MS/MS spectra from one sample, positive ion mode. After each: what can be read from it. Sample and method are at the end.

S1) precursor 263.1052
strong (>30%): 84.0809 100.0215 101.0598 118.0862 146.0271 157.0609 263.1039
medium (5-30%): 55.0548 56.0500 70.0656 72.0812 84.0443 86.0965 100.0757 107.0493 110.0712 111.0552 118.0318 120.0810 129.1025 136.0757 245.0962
Formula candidates: C10H19N2O4S+, score 0.74. If right, neutral C10H18N2O4S, [M+H]+. Under C10H19N2O4S+: peaks explained: 245.0962 C10H17N2O3S+, 157.0609 C6H9N2O3+, 146.0271 C5H8NO2S+, 136.0757 C8H10NO+, 129.1025 C6H13N2O+, 120.0810 C8H10N+, 118.0862 C5H12NO2+, 118.0318 C4H8NOS+, 111.0552 C5H7N2O+, 107.0493 C7H7O+, 101.0598 C5H9O2+, 100.0757 C5H10NO+, 100.0215 C4H6NS+, 86.0965 C5H12N+, 84.0809 C5H10N+, 84.0443 C4H6NO+, 72.0812 C4H10N+, 70.0656 C4H8N+, 56.0500 C3H6N+, 55.0548 C4H7+. RT 28 s.

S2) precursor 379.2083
strong (>30%): 118.0863 [C5H12NO2+] 234.1338 [C10H20NO5+] 379.2075 [C16H31N2O8+ precursor]
medium (5-30%): 70.0654 [C4H8N+] 84.0810 [C5H10N+] 99.0442 [C5H7O2+] 100.0758 [C5H10NO+] 101.0597 [C5H9O2+] 117.0546 [C5H9O3+] 126.0914 [C7H12NO+] 144.1022 [C7H14NO2+] 216.1235 [C10H18NO4+] 244.1184 [C11H18NO5+]
weak (<5%): 116.0709 [C5H10NO2+] 130.0864 [C6H12NO2+] 138.0548 [C7H8NO2+] 180.1016 [C10H14NO2+] 198.1129 [C10H16NO3+] 244.0964 361.1470
Ion C16H31N2O8+, likely [M+H]+ of C16H30N2O8; structure open. (p = 0.86). RT 27 s.

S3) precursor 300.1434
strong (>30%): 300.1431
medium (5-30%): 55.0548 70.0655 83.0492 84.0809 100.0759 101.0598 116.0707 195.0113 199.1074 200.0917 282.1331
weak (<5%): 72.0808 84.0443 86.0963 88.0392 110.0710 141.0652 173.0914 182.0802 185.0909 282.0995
Mass differences fit H2O to 282.1331. Small ions: 116.0707 C5H10NO2+, 110.0710 C5H8N3+, 101.0598 C5H9O2+, 100.0759 C5H10NO+, 88.0392 C3H6NO2+, 86.0963 C5H12N+, 84.0809 C5H10N+, 84.0443 C4H6NO+, 83.0492 C5H7O+, 72.0808 C4H10N+, 70.0655 C4H8N+, 55.0548 C4H7+. Commonly read as 110.0710 (histidine immonium), 84.0809 (lysine or pipecolate immonium), 84.0443 (glutamate or glutamine fragment), though other structures fit. RT 23 s.

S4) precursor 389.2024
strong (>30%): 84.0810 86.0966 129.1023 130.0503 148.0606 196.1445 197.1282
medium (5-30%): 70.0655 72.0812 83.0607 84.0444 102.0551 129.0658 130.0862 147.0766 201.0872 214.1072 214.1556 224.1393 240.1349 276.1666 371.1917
Formula candidates: C16H29N4O7+, score 0.54. If right, neutral C16H28N4O7, [M+H]+. Under C16H29N4O7+: fragments: 371.1917 C16H27N4O6+, 240.1349 C11H18N3O3+, 224.1393 C11H18N3O2+, 214.1556 C10H20N3O2+, 214.1072 C10H16NO4+, 201.0872 C8H13N2O4+, 197.1282 C10H17N2O2+, 196.1445 C10H18N3O+, 148.0606 C5H10NO4+, 147.0766 C5H11N2O3+, 130.0862 C6H12NO2+, 130.0503 C5H8NO3+, 129.1023 C6H13N2O+, 129.0658 C5H9N2O2+, 102.0551 C4H8NO2+, 86.0966 C5H12N+, 84.0810 C5H10N+, 84.0444 C4H6NO+, 83.0607 C4H7N2+, 72.0812 C4H10N+, 70.0655 C4H8N+. Mass differences fit H2O to 371.1917. RT 29 s.

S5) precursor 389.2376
strong (>30%): 84.0810 [C5H10N+] 129.1023 [C6H13N2O+]
medium (5-30%): 70.0655 [C4H8N+] 72.0812 [C4H10N+] 84.0445 [C4H6NO+] 86.0967 [C5H12N+] 101.0710 [C4H9N2O+] 101.1072 [C5H13N2+] 102.0551 [C4H8NO2+] 112.0872 [C5H10N3+] 116.0708 [C5H10NO2+] 129.0661 [C5H9N2O2+] 130.0500 [C5H8NO3+] 130.0868 [C6H12NO2+] 147.0763 [C5H11N2O3+] 147.1130 [C6H15N2O2+] 197.1288 [C10H17N2O2+] 215.1402 240.1349 [C11H18N3O3+] 243.1344 [C11H19N2O4+] 258.1450 [C11H20N3O4+] 371.2295 [C17H31N4O5+ (H2O lost)]
[M+H]+ of C17H32N4O6; a weak lead is glutamylleucyllysine, CC(C)CC(NC(=O)C(N)CCC(=O)O)C(=O)NC(CCCCN)C(=O)O or something close to it. Class: Polypeptides. (p = 0.52). RT 25 s.
Candidates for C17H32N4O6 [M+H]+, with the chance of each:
0.21 glutamylleucyllysine, CC(C)CC(NC(=O)C(N)CCC(=O)O)C(=O)NC(CCCCN)C(=O)O
0.09 leucylglutamyllysine, CC(C)CC(N)C(=O)NC(CCC(=O)O)C(=O)NC(CCCCN)C(=O)O
0.06 glutamylisoleucyllysine, CCC(C)C(NC(=O)C(N)CCC(=O)O)C(=O)NC(CCCCN)C(=O)O
0.04 IEK, CCC(C)C(N)C(=O)NC(CCC(=O)O)C(=O)NC(CCCCN)C(=O)O
0.60 something else

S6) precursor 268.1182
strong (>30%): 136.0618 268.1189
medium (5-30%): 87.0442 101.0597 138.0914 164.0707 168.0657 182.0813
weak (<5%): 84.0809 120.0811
Small ions: 168.0657 C8H10NO3+, 138.0914 C8H12NO+, 136.0618 C5H6N5+, 101.0597 C5H9O2+, 87.0442 C4H7O2+. Commonly read as 136.0618 (protonated adenine), though other structures fit. RT 22 s.

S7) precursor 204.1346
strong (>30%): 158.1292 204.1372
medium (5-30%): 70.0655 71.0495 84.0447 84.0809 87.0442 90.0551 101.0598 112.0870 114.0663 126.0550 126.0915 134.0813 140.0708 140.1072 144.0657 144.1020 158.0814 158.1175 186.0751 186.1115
Formula candidates: C8H18N3O3+, score 0.75. If right, neutral C8H17N3O3, [M+H]+. Under C8H18N3O3+: fragment formulas: 158.1292 C7H16N3O+, 158.0814 C7H12NO3+, 144.1020 C7H14NO2+, 144.0657 C6H10NO3+, 140.0708 C7H10NO2+, 134.0813 C5H12NO3+, 126.0915 C7H12NO+, 126.0550 C6H8NO2+, 114.0663 C4H8N3O+, 112.0870 C5H10N3+, 101.0598 C5H9O2+, 90.0551 C3H8NO2+, 87.0442 C4H7O2+, 84.0809 C5H10N+, 84.0447 C4H6NO+, 71.0495 C4H7O+, 70.0655 C4H8N+. Mass differences fit CH2O2 to 158.1292. RT 21 s.

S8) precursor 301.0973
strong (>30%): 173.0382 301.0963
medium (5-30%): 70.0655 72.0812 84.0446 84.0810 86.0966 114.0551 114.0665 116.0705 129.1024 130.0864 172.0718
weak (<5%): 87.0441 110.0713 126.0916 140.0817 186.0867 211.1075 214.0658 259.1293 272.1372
Formula candidates: C19H13N2O2+, score 0.41. Small ions: 172.0718 C6H10N3O3+, 140.0817 C6H10N3O+, 130.0864 C6H12NO2+, 129.1024 C6H13N2O+, 126.0916 C7H12NO+, 116.0705 C5H10NO2+, 114.0665 C4H8N3O+, 114.0551 C5H8NO2+, 110.0713 C5H8N3+, 87.0441 C4H7O2+, 86.0966 C5H12N+, 84.0810 C5H10N+, 84.0446 C4H6NO+, 72.0812 C4H10N+, 70.0655 C4H8N+. Commonly read as 86.0966 (leucine or isoleucine immonium), 84.0810 (lysine or pipecolate immonium), 70.0655 (proline immonium), though other structures fit. RT 28 s.

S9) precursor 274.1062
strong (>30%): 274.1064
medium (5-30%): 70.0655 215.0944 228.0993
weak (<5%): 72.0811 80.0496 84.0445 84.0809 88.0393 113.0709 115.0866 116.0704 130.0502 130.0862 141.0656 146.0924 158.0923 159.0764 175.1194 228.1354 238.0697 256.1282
Formula candidates: C15H16NO4+, score 0.55. If right, neutral C15H15NO4, [M+H]+. Under C15H16NO4+: fragment formulas: 130.0502 C5H8NO3+, 116.0704 C5H10NO2+, 88.0393 C3H6NO2+, 84.0809 C5H10N+, 84.0445 C4H6NO+, 80.0496 C5H6N+, 72.0811 C4H10N+, 70.0655 C4H8N+. RT 22 s.

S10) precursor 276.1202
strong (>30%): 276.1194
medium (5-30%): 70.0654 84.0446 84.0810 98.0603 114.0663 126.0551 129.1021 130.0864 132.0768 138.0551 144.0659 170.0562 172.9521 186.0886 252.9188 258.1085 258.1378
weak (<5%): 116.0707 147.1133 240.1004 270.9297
Mass differences fit 2 H2O to 240.1004. Small ions: 170.0562 C6H8N3O3+, 147.1133 C6H15N2O2+, 144.0659 C6H10NO3+, 138.0551 C7H8NO2+, 130.0864 C6H12NO2+, 129.1021 C6H13N2O+, 126.0551 C6H8NO2+, 116.0707 C5H10NO2+, 114.0663 C4H8N3O+, 98.0603 C5H8NO+, 84.0810 C5H10N+, 84.0446 C4H6NO+, 70.0654 C4H8N+. Commonly read as 84.0810 (lysine or pipecolate immonium), 84.0446 (glutamate or glutamine fragment), 70.0654 (proline immonium), though other structures fit. RT 20 s.

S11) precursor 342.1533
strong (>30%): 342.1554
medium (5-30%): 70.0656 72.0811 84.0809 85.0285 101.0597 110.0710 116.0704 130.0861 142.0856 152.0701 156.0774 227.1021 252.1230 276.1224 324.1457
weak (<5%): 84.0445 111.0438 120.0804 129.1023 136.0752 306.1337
Formula candidates: C16H24NO7+, score 0.56. Under C16H24NO7+: main product ions: 306.1337 C16H20NO5+, 276.1224 C15H18NO4+, 252.1230 C13H18NO4+, 152.0701 C8H10NO2+, 142.0856 C7H12NO2+, 136.0752 C8H10NO+, 130.0861 C6H12NO2+, 120.0804 C8H10N+, 116.0704 C5H10NO2+, 111.0438 C6H7O2+, 101.0597 C5H9O2+, 85.0285 C4H5O2+, 84.0809 C5H10N+, 84.0445 C4H6NO+, 72.0811 C4H10N+, 70.0656 C4H8N+. Mass differences fit 2 H2O to 306.1337. RT 25 s.

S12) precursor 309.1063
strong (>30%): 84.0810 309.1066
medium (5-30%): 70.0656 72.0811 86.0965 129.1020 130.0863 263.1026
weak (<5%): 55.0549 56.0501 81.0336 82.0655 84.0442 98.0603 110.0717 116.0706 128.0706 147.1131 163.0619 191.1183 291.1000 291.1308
Small ions: 147.1131 C6H15N2O2+, 130.0863 C6H12NO2+, 129.1020 C6H13N2O+, 128.0706 C6H10NO2+, 116.0706 C5H10NO2+, 110.0717 C5H8N3+, 98.0603 C5H8NO+, 86.0965 C5H12N+, 84.0810 C5H10N+, 84.0442 C4H6NO+, 82.0655 C5H8N+, 81.0336 C5H5O+, 72.0811 C4H10N+, 70.0656 C4H8N+, 56.0501 C3H6N+. Commonly read as 86.0965 (leucine or isoleucine immonium), 84.0810 (lysine or pipecolate immonium), 70.0656 (proline immonium), though other structures fit. RT 25 s.

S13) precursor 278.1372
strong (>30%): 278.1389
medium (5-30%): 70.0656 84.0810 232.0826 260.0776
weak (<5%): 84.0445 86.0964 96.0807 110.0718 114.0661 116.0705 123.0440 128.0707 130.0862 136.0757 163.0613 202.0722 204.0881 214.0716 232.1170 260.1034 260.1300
Small ions: 136.0757 C8H10NO+, 130.0862 C6H12NO2+, 128.0707 C6H10NO2+, 123.0440 C7H7O2+, 116.0705 C5H10NO2+, 114.0661 C4H8N3O+, 96.0807 C6H10N+, 86.0964 C5H12N+, 84.0810 C5H10N+, 84.0445 C4H6NO+, 70.0656 C4H8N+. Commonly read as 136.0757 (tyrosine immonium), 86.0964 (leucine or isoleucine immonium), 84.0810 (lysine or pipecolate immonium), though other structures fit. RT 25 s.

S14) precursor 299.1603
strong (>30%): 299.1613 [C14H23N2O5+ precursor]
medium (5-30%): 55.0548 [C4H7+] 70.0654 [C4H8N+] 83.0494 [C5H7O+] 84.0810 [C5H10N+] 101.0598 [C5H9O2+] 109.0760 [C6H9N2+] 110.0714 163.0867 [C9H11N2O+] 181.0975 [C9H13N2O2+] 199.1082 [C9H15N2O3+] 209.1288 [C11H17N2O2+ (C3H6O3 lost)] 281.1168
weak (<5%): 72.0811 [C4H10N+] 84.0446 [C4H6NO+] 86.0966 [C5H12N+] 87.0441 [C4H7O2+] 118.0865 [C5H12NO2+] 121.0763 [C7H9N2+] 130.0865 [C6H12NO2+] 156.0768 182.0930 [C10H14O3+•]
Tentative composition C14H23N2O5+. (p = 0.84). RT 22 s.

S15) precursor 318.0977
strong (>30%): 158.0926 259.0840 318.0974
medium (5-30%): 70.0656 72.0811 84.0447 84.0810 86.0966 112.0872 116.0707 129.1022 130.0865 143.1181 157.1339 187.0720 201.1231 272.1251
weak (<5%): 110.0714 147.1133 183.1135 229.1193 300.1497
Small ions: 158.0926 C6H12N3O2+, 157.1339 C8H17N2O+, 147.1133 C6H15N2O2+, 143.1181 C7H15N2O+, 130.0865 C6H12NO2+, 129.1022 C6H13N2O+, 116.0707 C5H10NO2+, 112.0872 C5H10N3+, 110.0714 C5H8N3+, 86.0966 C5H12N+, 84.0810 C5H10N+, 84.0447 C4H6NO+, 72.0811 C4H10N+, 70.0656 C4H8N+. Commonly read as 86.0966 (leucine or isoleucine immonium), 84.0810 (lysine or pipecolate immonium), 70.0656 (proline immonium), though other structures fit. RT 24 s.

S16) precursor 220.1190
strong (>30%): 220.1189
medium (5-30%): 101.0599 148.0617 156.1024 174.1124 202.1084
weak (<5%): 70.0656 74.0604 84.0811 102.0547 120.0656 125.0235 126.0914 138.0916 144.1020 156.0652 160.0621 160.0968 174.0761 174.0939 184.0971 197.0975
Likely Zeatin, CC(=CCNc1nc[nH]c2ncnc1-2)CO or a close isomer (C10H13N5O, [M+H]+). RT 20 s.

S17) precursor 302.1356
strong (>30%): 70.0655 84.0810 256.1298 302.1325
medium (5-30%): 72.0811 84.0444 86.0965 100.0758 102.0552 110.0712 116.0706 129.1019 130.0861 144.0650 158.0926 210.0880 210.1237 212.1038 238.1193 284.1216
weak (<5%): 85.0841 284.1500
Formula candidates: C12H20N3O6+, score 0.59; C13H16N7O2+, score 0.15. If right, neutral C12H19N3O6, [M+H]+. Under C12H20N3O6+: fragment formulas: 256.1298 C11H18N3O4+, 238.1193 C11H16N3O3+, 212.1038 C9H14N3O3+, 210.1237 C10H16N3O2+, 210.0880 C9H12N3O3+, 158.0926 C6H12N3O2+, 144.0650 C6H10NO3+, 130.0861 C6H12NO2+, 129.1019 C6H13N2O+, 116.0706 C5H10NO2+, 110.0712 C5H8N3+, 102.0552 C4H8NO2+, 100.0758 C5H10NO+, 86.0965 C5H12N+, 84.0810 C5H10N+, 84.0444 C4H6NO+, 72.0811 C4H10N+, 70.0655 C4H8N+. Mass differences fit CH2O2 to 256.1298, CH2O2 + H2O to 238.1193. RT 21 s.

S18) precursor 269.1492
strong (>30%): 269.1506 [C13H21N2O4+ precursor]
medium (5-30%): 55.0548 [C4H7+] 69.0451 [C3H5N2+] 84.0810 [C5H10N+] 101.0598 [C5H9O2+] 110.0714 156.0769 169.0974 [C8H13N2O2+] 189.0071 207.0173 211.1079 [C10H15N2O3+ (C3H6O lost)]
weak (<5%): 70.0653 [C4H8N+] 83.0495 [C5H7O+] 120.0808 [C8H10N+] 136.0755 [C8H10NO+] 137.0460 151.0865 [C8H11N2O+] 152.0708 [C8H10NO2+] 182.0815 [C9H12NO3+ (C4H9NO lost)] 197.0923 [C9H13N2O3+ (C4H8O lost)] 198.1234 223.1079 [C11H15N2O3+ (C2H6O lost)]
Tentative composition C13H21N2O4+. Another ion of the same compound would help confirm this. (p = 0.78). RT 28 s.

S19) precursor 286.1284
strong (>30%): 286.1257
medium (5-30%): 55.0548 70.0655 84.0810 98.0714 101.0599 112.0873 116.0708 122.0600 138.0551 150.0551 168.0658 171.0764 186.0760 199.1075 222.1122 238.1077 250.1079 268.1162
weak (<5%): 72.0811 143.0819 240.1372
Mass differences fit 2 H2O to 250.1079, CH2O2 + H2O to 222.1122. Small ions: 168.0658 C8H10NO3+, 143.0819 C6H11N2O2+, 138.0551 C7H8NO2+, 122.0600 C7H8NO+, 116.0708 C5H10NO2+, 112.0873 C5H10N3+, 101.0599 C5H9O2+, 98.0714 C4H8N3+, 84.0810 C5H10N+, 72.0811 C4H10N+, 70.0655 C4H8N+, 55.0548 C4H7+. Commonly read as 84.0810 (lysine or pipecolate immonium), 70.0655 (proline immonium), though other structures fit. RT 21 s.

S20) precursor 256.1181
strong (>30%): 256.1196 [C12H18NO5+ precursor]
medium (5-30%): 55.0549 [C4H7+] 70.0655 [C4H8N+] 84.0809 [C5H10N+] 101.0597 [C5H9O2+] 110.0712 126.0550 [C6H8NO2+] 138.0553 [C7H8NO2+] 156.0656 [C7H10NO3+] 168.1133 210.1239 238.1061
weak (<5%): 83.0494 [C5H7O+] 85.0287 [C4H5O2+] 97.0286 [C5H5O2+] 112.0871 153.1022 164.0710 [C9H10NO2+ (C3H8O3 lost)] 192.0656 [C10H10NO3+ (C2H8O2 lost)] 196.1089 [C11H16O3+•] 228.1824 238.0705
Tentative composition C12H18NO5+. (p = 0.69). RT 22 s.

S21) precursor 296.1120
strong (>30%): 166.0864 [C9H12NO2+] 296.1137 [C14H18NO6+ precursor]
medium (5-30%): 55.0548 [C4H7+] 70.0655 [C4H8N+] 84.0810 [C5H10N+] 85.0286 [C4H5O2+] 86.0965 [C5H12N+] 87.0442 [C4H7O2+] 96.0808 [C6H10N+] 129.1024 130.0861 [C6H12NO2+] 134.0602 [C8H8NO+] 136.0759 [C8H10NO+] 153.1023 165.0550 [C9H9O3+] 181.0978 182.0815 [C9H12NO3+] 199.1079 250.1082 [C13H16NO4+ (CH2O2 lost)] 261.1240 278.1025 [C14H16NO5+ (H2O lost)] 278.1478
Tentative composition C14H18NO6+. (p = 0.66). RT 26 s.

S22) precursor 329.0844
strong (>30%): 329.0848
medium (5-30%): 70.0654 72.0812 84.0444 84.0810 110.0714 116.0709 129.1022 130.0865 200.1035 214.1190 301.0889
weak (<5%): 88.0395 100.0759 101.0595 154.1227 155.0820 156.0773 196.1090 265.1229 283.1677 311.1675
Mass differences fit CO to 301.0889. Small ions: 155.0820 C7H11N2O2+, 116.0709 C5H10NO2+, 110.0714 C5H8N3+, 101.0595 C5H9O2+, 100.0759 C5H10NO+, 88.0395 C3H6NO2+, 84.0810 C5H10N+, 84.0444 C4H6NO+, 72.0812 C4H10N+, 70.0654 C4H8N+. Commonly read as 110.0714 (histidine immonium), 84.0810 (lysine or pipecolate immonium), 84.0444 (glutamate or glutamine fragment), though other structures fit. RT 27 s.

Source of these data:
Source: Homo sapiens
Acquired on: Q Exactive
Study design: Pilot metabolomics of people with rheumatoid arthritis on a diet intervention. Feces, blood plasma and blood serum were sampled before (day -14), at start (day 0) and after (day +14) the diet.
Material: feces
Treatment: Rox diet
Time: day 0 of diet
Clinical group: rheumatoid arthritis
Study: Pilot Data - Human Rheumatoid arthritis
Tags: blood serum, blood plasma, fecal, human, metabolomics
